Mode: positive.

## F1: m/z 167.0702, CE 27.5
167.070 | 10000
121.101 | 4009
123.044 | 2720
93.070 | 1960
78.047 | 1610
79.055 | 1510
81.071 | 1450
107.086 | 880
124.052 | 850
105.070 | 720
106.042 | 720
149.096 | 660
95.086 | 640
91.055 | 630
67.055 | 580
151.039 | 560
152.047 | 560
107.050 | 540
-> C9H11O3+; most likely C9H10O3 as [M+H]+. No structure assigned. (p = 0.73).
Chance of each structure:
  3,4-Dimethoxybenzaldehyde, COc1ccc(C=O)cc1OC as [M+H]+, p=0.09
  COc1cc(CO)cc(OC)c1O as [M+H-H2O]+, p=0.05
  other, p=0.86
Peaks:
  167.070: precursor
  152.047: C8H8O3+•
  151.039: C8H7O3+
  124.052: C7H8O2+•
  123.044: C7H7O2+
  107.050: C7H7O+
  106.042: C7H6O+•
  105.070: C8H9+
  95.086: C7H11+
  93.070: C7H9+
  91.055: C7H7+
  81.071: C6H9+
  79.055: C6H7+
  78.047: C6H6+•
  67.055: C5H7+

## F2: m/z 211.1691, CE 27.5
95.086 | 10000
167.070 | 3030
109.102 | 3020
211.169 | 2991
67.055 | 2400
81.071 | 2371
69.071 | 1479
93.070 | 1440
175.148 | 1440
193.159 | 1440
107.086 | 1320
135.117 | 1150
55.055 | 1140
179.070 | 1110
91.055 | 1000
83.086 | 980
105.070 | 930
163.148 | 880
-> Probably FA 13:1;O, C13H24O3, as [M+H-H2O]+. (p = 0.71).
Peaks:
  211.169: precursor
  193.159: C13H21O+
  175.148: C13H19+
  163.148: C12H19+
  135.117: C10H15+
  109.102: C8H13+
  107.086: C8H11+
  105.070: C8H9+
  95.086: C7H11+
  93.070: C7H9+
  91.055: C7H7+
  83.086: C6H11+
  81.071: C6H9+
  69.071: C5H9+
  67.055: C5H7+
  55.055: C4H7+

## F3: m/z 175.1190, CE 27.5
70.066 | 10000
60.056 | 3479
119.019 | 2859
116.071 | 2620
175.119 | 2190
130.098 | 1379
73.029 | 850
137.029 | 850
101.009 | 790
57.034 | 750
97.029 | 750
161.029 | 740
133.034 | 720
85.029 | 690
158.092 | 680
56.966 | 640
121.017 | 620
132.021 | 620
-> Likely Arginine, NC(N)=NCCCC(N)C(=O)O (C6H14N4O2, [M+H]+). Likely class: Carboxylic acids and derivatives. (p = 0.83).
Chance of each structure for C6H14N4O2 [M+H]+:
  Arginine, NC(N)=NCCCC(N)C(=O)O, p=0.83
  other, p=0.17
Peaks:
  175.119: precursor
  158.092: C6H12N3O2+
  130.098: C5H12N3O+
  116.071: C5H10NO2+ from *CCCC(N)C(=O)O
  85.029: C4H5O2+
  73.029: C3H5O2+
  70.066: C4H8N+
  57.034: C3H5O+

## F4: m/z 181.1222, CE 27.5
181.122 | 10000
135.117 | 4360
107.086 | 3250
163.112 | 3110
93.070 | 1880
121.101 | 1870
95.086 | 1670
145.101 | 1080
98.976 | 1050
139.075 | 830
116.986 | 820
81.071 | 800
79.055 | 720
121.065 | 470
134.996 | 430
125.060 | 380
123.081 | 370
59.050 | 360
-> Likely Dihydroactinidiolide, CC1(C)CCCC2(C)OC(=O)C=C12 (C11H16O2, [M+H]+). Likely class: Benzofurans. (p = 0.82).
Chance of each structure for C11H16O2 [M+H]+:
  Dihydroactinidiolide, CC1(C)CCCC2(C)OC(=O)C=C12, p=0.82
  other, p=0.18
Peaks:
  181.122: precursor
  163.112: C11H15O+
  145.101: C11H13+
  139.075: C8H11O2+
  135.117: C10H15+
  125.060: C7H9O2+
  123.081: C8H11O+
  121.101: C9H13+
  121.065: C8H9O+
  107.086: C8H11+
  95.086: C7H11+
  93.070: C7H9+
  81.071: C6H9+
  79.055: C6H7+
  59.050: C3H7O+

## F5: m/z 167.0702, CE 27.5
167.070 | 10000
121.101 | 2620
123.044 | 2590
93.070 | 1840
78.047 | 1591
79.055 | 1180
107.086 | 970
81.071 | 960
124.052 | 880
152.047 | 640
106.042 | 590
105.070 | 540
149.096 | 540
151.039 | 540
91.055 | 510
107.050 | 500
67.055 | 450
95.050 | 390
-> C9H11O3+; most likely C9H10O3 as [M+H]+. No structure assigned. (p = 0.73).
Chance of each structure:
  3,4-Dimethoxybenzaldehyde, COc1ccc(C=O)cc1OC as [M+H]+, p=0.09
  COc1cc(CO)cc(OC)c1O as [M+H-H2O]+, p=0.05
  other, p=0.86
Peaks:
  167.070: precursor
  152.047: C8H8O3+•
  151.039: C8H7O3+
  124.052: C7H8O2+•
  123.044: C7H7O2+
  107.050: C7H7O+
  106.042: C7H6O+•
  105.070: C8H9+
  95.050: C6H7O+
  93.070: C7H9+
  91.055: C7H7+
  81.071: C6H9+
  79.055: C6H7+
  78.047: C6H6+•
  67.055: C5H7+

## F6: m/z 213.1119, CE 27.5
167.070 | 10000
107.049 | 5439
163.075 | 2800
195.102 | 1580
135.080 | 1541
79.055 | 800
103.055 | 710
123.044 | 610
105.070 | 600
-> [M+H]+ of C11H16O4; best candidate, uncertain: 4-(3-hydroxypropyl)-2,6-dimethoxyphenol, COc1cc(CCCO)cc(OC)c1O. Likely class: Phenols. (p = 0.67).
Chance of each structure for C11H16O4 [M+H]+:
  4-(3-hydroxypropyl)-2,6-dimethoxyphenol, COc1cc(CCCO)cc(OC)c1O, p=0.67
  other, p=0.33
Peaks:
  195.102: C11H15O3+
  167.070: C9H11O3+
  163.075: C10H11O2+
  135.080: C9H11O+
  123.044: C7H7O2+
  107.049: C7H7O+
  105.070: C8H9+
  103.055: C8H7+
  79.055: C6H7+

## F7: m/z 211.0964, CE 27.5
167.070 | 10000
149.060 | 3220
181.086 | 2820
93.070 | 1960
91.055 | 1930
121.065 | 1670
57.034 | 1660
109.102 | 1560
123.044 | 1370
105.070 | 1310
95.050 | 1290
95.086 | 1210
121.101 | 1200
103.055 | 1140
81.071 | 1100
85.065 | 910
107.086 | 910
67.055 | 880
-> Ion formula probably C11H15O4+. This spectrum alone may not be enough to confirm it. (p = 0.67).
Peaks:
  181.086: C10H13O3+
  167.070: C9H11O3+
  149.060: C9H9O2+
  123.044: C7H7O2+
  121.101: C9H13+
  121.065: C8H9O+
  109.102: C8H13+
  107.086: C8H11+
  105.070: C8H9+
  103.055: C8H7+
  95.086: C7H11+
  95.050: C6H7O+
  93.070: C7H9+
  91.055: C7H7+
  85.065: C5H9O+
  81.071: C6H9+
  67.055: C5H7+
  57.034: C3H5O+

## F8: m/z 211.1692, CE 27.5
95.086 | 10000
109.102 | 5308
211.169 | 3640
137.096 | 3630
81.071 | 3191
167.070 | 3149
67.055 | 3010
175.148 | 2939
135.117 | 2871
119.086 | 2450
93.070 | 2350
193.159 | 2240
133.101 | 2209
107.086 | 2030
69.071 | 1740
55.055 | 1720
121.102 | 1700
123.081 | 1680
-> C13H23O2+; most likely C13H22O2 as [M+H]+. No structure assigned. (p = 0.80).
Peaks:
  211.169: precursor
  193.159: C13H21O+
  175.148: C13H19+
  137.096: C9H13O+
  135.117: C10H15+
  133.101: C10H13+
  123.081: C8H11O+
  121.102: C9H13+
  109.102: C8H13+
  107.086: C8H11+
  95.086: C7H11+
  93.070: C7H9+
  81.071: C6H9+
  69.071: C5H9+
  67.055: C5H7+
  55.055: C4H7+

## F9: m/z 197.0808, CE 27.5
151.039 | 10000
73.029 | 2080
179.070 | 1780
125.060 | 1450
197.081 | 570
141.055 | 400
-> [M+H]+ of C10H12O4; best candidate, uncertain: beta-Hydroxypropiovanillone, COc1cc(C(=O)CCO)ccc1O. Likely class: Organooxygen compounds. (p = 0.57).
Chance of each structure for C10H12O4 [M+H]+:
  beta-Hydroxypropiovanillone, COc1cc(C(=O)CCO)ccc1O, p=0.57
  3-hydroxy-1-(3-hydroxy-4-methoxyphenyl)propan-1-one, COc1ccc(C(=O)CCO)cc1O, p=0.03
  other, p=0.40
Peaks:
  197.081: precursor
  179.070: C10H11O3+
  151.039: C8H7O3+
  141.055: C7H9O3+
  125.060: C7H9O2+
  73.029: C3H5O2+

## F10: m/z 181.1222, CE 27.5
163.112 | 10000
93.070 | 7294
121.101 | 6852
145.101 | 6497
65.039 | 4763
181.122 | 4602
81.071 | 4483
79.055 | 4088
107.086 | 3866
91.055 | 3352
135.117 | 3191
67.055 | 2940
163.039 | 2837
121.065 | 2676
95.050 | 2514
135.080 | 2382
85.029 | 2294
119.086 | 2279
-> C11H17O2+; most likely C11H16O2 as [M+H]+. No structure assigned. (p = 0.85).
Chance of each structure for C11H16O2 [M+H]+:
  Dihydroactinidiolide, CC1(C)CCCC2(C)OC(=O)C=C12, p=0.17
  7E,10-undecadien-4-olide, C=CCC=CCCC1CCC(=O)O1, p=0.04
  other, p=0.79
Peaks:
  181.122: precursor
  163.112: C11H15O+
  145.101: C11H13+
  135.117: C10H15+
  135.080: C9H11O+
  121.101: C9H13+
  121.065: C8H9O+
  119.086: C9H11+
  107.086: C8H11+
  95.050: C6H7O+
  93.070: C7H9+
  91.055: C7H7+
  85.029: C4H5O2+
  81.071: C6H9+
  79.055: C6H7+
  67.055: C5H7+
  65.039: C5H5+

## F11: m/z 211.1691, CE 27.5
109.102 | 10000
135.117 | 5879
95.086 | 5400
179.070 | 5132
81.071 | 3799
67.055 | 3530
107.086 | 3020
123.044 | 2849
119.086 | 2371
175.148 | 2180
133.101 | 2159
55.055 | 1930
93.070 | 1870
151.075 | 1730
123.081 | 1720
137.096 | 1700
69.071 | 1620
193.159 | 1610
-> C13H23O2+; most likely C13H22O2 as [M+H]+. No structure assigned. (p = 0.81).
Peaks:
  193.159: C13H21O+
  175.148: C13H19+
  137.096: C9H13O+
  135.117: C10H15+
  133.101: C10H13+
  123.081: C8H11O+
  109.102: C8H13+
  107.086: C8H11+
  95.086: C7H11+
  93.070: C7H9+
  81.071: C6H9+
  69.071: C5H9+
  67.055: C5H7+
  55.055: C4H7+

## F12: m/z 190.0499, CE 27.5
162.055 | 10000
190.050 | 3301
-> [M+H]+ of C10H7NO3; best candidate, uncertain: Kynurenic acid, O=C(O)c1cc(=O)c2ccccc2[nH]1. Likely class: Quinolines and derivatives. (p = 0.52).
Chance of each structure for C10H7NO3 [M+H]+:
  Kynurenic acid, O=C(O)c1cc(=O)c2ccccc2[nH]1, p=0.52
  8-hydroxy-2-quinolinecarboxylic acid, O=C(O)c1ccc2cccc(O)c2n1, p=0.07
  other, p=0.41
Peaks:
  190.050: precursor
  162.055: C9H8NO2+

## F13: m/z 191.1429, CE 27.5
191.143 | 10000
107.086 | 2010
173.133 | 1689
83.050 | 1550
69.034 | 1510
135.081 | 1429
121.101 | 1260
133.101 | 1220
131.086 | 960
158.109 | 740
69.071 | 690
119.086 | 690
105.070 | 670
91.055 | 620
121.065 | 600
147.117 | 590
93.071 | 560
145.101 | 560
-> C13H19O+; most likely C13H18O as [M+H]+. No structure assigned. Likely class: Organooxygen compounds. (p = 0.73).
Chance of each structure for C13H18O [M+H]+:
  4-[(E)-but-2-enylidene]-3,5,5-trimethylcyclohex-2-en-1-one, CC=CC=C1C(C)=CC(=O)CC1(C)C, p=0.28
  Damascenone, CC=CC(=O)C1=C(C)C=CCC1(C)C, p=0.26
  1,5,9-trimethylbicyclo[4.3.1]deca-4,8-dien-3-one, CC1=CC(=O)CC2(C)CC1CC=C2C, p=0.04
  4,8,8a-trimethyl-1,4a,5,6-tetrahydronaphthalen-2-one, CC1=CC(=O)CC2(C)C(C)=CCCC12, p=0.04
  5,5,7-trimethyl-3,4,4a,6-tetrahydronaphthalen-2-one, CC1=CC2=CC(=O)CCC2C(C)(C)C1, p=0.03
  other, p=0.35
Peaks:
  191.143: precursor
  173.133: C13H17+
  158.109: C12H14+•
  147.117: C11H15+
  145.101: C11H13+
  135.081: C9H11O+
  133.101: C10H13+
  131.086: C10H11+
  121.101: C9H13+
  121.065: C8H9O+
  119.086: C9H11+
  107.086: C8H11+
  105.070: C8H9+
  93.071: C7H9+
  91.055: C7H7+
  83.050: C5H7O+
  69.071: C5H9+
  69.034: C4H5O+

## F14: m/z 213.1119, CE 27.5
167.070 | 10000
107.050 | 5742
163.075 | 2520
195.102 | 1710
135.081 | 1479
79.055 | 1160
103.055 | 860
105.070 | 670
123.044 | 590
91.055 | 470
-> [M+H]+ of C11H16O4; best candidate, uncertain: 4-(3-hydroxypropyl)-2,6-dimethoxyphenol, COc1cc(CCCO)cc(OC)c1O. Likely class: Phenols. (p = 0.66).
Chance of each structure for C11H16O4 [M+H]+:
  4-(3-hydroxypropyl)-2,6-dimethoxyphenol, COc1cc(CCCO)cc(OC)c1O, p=0.66
  other, p=0.34
Peaks:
  195.102: C11H15O3+
  167.070: C9H11O3+
  163.075: C10H11O2+
  135.081: C9H11O+
  123.044: C7H7O2+
  107.050: C7H7O+
  105.070: C8H9+
  103.055: C8H7+
  91.055: C7H7+
  79.055: C6H7+

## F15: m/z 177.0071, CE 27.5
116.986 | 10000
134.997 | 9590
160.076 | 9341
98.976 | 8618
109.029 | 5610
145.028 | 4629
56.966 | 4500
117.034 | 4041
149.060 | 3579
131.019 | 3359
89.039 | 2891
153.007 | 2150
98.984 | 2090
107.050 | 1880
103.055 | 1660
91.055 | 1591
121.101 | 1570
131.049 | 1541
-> Likely calcium adduct ion: CaC4H9O5+. (p = 0.73).

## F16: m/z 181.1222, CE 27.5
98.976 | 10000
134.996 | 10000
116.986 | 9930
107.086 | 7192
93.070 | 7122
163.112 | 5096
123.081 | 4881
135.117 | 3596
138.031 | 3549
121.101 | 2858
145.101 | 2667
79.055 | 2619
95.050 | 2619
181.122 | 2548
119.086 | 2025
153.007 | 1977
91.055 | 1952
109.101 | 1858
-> C11H17O2+; most likely C11H16O2 as [M+H]+. No structure assigned. (p = 0.73).
Chance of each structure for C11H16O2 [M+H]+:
  Dihydroactinidiolide, CC1(C)CCCC2(C)OC(=O)C=C12, p=0.09
  4-(4-methylpent-3-enyl)-2,3-dihydropyran-6-one, CC(C)=CCCC1=CC(=O)OCC1, p=0.07
  3-hexyl-5-methylidenefuran-2-one, C=C1C=C(CCCCCC)C(=O)O1, p=0.05
  other, p=0.79
Peaks:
  181.122: precursor
  163.112: C11H15O+
  145.101: C11H13+
  135.117: C10H15+
  123.081: C8H11O+
  121.101: C9H13+
  119.086: C9H11+
  109.101: C8H13+
  107.086: C8H11+
  95.050: C6H7O+
  93.070: C7H9+
  91.055: C7H7+
  79.055: C6H7+

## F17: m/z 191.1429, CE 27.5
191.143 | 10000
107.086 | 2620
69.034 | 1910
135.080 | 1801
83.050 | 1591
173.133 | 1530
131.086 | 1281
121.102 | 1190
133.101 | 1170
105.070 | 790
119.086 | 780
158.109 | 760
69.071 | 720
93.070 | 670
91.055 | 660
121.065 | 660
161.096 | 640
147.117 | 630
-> C13H19O+; most likely C13H18O as [M+H]+. No structure assigned. Likely class: Organooxygen compounds. (p = 0.72).
Chance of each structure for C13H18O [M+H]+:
  4-[(E)-but-2-enylidene]-3,5,5-trimethylcyclohex-2-en-1-one, CC=CC=C1C(C)=CC(=O)CC1(C)C, p=0.28
  Damascenone, CC=CC(=O)C1=C(C)C=CCC1(C)C, p=0.26
  1,5,9-trimethylbicyclo[4.3.1]deca-4,8-dien-3-one, CC1=CC(=O)CC2(C)CC1CC=C2C, p=0.04
  4,8,8a-trimethyl-1,4a,5,6-tetrahydronaphthalen-2-one, CC1=CC(=O)CC2(C)C(C)=CCCC12, p=0.04
  5,5,7-trimethyl-3,4,4a,6-tetrahydronaphthalen-2-one, CC1=CC2=CC(=O)CCC2C(C)(C)C1, p=0.03
  other, p=0.35
Peaks:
  191.143: precursor
  173.133: C13H17+
  161.096: C11H13O+
  158.109: C12H14+•
  147.117: C11H15+
  135.080: C9H11O+
  133.101: C10H13+
  131.086: C10H11+
  121.102: C9H13+
  121.065: C8H9O+
  119.086: C9H11+
  107.086: C8H11+
  105.070: C8H9+
  93.070: C7H9+
  91.055: C7H7+
  83.050: C5H7O+
  69.071: C5H9+
  69.034: C4H5O+

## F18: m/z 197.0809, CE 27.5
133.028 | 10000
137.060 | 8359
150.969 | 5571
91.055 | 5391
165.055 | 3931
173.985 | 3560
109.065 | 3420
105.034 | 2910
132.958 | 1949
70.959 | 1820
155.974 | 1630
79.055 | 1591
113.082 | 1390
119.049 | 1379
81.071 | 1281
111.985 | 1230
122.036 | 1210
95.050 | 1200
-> C10H13O4+; most likely C10H12O4 as [M+H]+. No structure assigned. (p = 0.84).
Chance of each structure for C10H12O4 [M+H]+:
  4-[(E)-2-hydroxyethenyl]-2,6-dimethoxyphenol, COc1cc(C=CO)cc(OC)c1O, p=0.35
  other, p=0.65
Peaks:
  165.055: C9H9O3+
  137.060: C8H9O2+
  133.028: C8H5O2+
  122.036: C7H6O2+•
  119.049: C8H7O+
  109.065: C7H9O+
  105.034: C7H5O+
  95.050: C6H7O+
  91.055: C7H7+
  81.071: C6H9+
  79.055: C6H7+

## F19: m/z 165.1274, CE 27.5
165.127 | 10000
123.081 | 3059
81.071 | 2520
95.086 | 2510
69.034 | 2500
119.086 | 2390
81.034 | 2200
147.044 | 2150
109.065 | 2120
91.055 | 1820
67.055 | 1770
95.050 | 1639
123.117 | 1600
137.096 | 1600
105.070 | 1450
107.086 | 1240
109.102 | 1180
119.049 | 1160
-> C11H17O+; most likely C11H16O as [M+H]+. No structure assigned. (p = 0.80).
Peaks:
  165.127: precursor
  137.096: C9H13O+
  123.117: C9H15+
  123.081: C8H11O+
  119.086: C9H11+
  109.102: C8H13+
  109.065: C7H9O+
  107.086: C8H11+
  105.070: C8H9+
  95.086: C7H11+
  95.050: C6H7O+
  91.055: C7H7+
  81.071: C6H9+
  81.034: C5H5O+
  69.034: C4H5O+
  67.055: C5H7+

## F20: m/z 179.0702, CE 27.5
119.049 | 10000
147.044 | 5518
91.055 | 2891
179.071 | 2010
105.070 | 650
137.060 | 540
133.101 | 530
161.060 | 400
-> [M+H]+ of C10H10O3; best candidate, uncertain: Methyl 4-hydroxycinnamate, COC(=O)C=Cc1ccc(O)cc1. (p = 0.66).
Chance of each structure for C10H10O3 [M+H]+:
  Methyl 4-hydroxycinnamate, COC(=O)C=Cc1ccc(O)cc1, p=0.66
  other, p=0.34
Peaks:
  179.071: precursor
  161.060: C10H9O2+
  147.044: C9H7O2+
  137.060: C8H9O2+
  119.049: C8H7O+
  105.070: C8H9+
  91.055: C7H7+

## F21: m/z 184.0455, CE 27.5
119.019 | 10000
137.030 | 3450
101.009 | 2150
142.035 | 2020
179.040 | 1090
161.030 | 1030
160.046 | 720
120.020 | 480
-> Likely magnesium adduct ion: MgC6H10NO4+. (p = 0.63).

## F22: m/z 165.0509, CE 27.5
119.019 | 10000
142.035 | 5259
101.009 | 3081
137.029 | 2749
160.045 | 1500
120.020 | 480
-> Likely magnesium adduct ion: MgC6H9N2O2+. (p = 0.76).

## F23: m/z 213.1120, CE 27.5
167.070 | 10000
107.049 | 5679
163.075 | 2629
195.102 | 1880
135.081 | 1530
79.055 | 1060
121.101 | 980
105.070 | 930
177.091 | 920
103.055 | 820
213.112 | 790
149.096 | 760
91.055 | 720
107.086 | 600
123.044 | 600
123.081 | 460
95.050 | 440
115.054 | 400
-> [M+H]+ of C11H16O4; best candidate, uncertain: 4-(3-hydroxypropyl)-2,6-dimethoxyphenol, COc1cc(CCCO)cc(OC)c1O. Likely class: Phenols. (p = 0.65).
Chance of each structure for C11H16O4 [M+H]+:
  4-(3-hydroxypropyl)-2,6-dimethoxyphenol, COc1cc(CCCO)cc(OC)c1O, p=0.65
  other, p=0.35
Peaks:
  213.112: precursor
  195.102: C11H15O3+
  177.091: C11H13O2+
  167.070: C9H11O3+
  163.075: C10H11O2+
  149.096: C10H13O+
  135.081: C9H11O+
  123.081: C8H11O+
  123.044: C7H7O2+
  121.101: C9H13+
  115.054: C9H7+
  107.086: C8H11+
  107.049: C7H7O+
  105.070: C8H9+
  103.055: C8H7+
  95.050: C6H7O+
  91.055: C7H7+
  79.055: C6H7+

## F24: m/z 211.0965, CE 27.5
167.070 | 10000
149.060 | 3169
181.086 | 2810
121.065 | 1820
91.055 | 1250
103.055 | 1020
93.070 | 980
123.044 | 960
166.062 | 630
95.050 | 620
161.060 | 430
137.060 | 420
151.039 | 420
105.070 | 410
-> Ion formula probably C11H15O4+. This spectrum alone may not be enough to confirm it. (p = 0.84).
Peaks:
  181.086: C10H13O3+
  167.070: C9H11O3+
  161.060: C10H9O2+
  151.039: C8H7O3+
  149.060: C9H9O2+
  137.060: C8H9O2+
  123.044: C7H7O2+
  121.065: C8H9O+
  105.070: C8H9+
  103.055: C8H7+
  95.050: C6H7O+
  93.070: C7H9+
  91.055: C7H7+

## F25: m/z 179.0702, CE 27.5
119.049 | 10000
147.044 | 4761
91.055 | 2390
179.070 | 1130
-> [M+H]+ of C10H10O3; best candidate, uncertain: Methyl 4-hydroxycinnamate, COC(=O)C=Cc1ccc(O)cc1. (p = 0.68).
Chance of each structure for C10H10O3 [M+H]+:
  Methyl 4-hydroxycinnamate, COC(=O)C=Cc1ccc(O)cc1, p=0.68
  other, p=0.32
Peaks:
  179.070: precursor
  147.044: C9H7O2+
  119.049: C8H7O+
  91.055: C7H7+

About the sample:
Species named by the depositors: Carya illinoinensis
MS platform: Q Exactive
Title: Reference metabolome of Carya illinoinensis, several tissues, redundant spectra removed
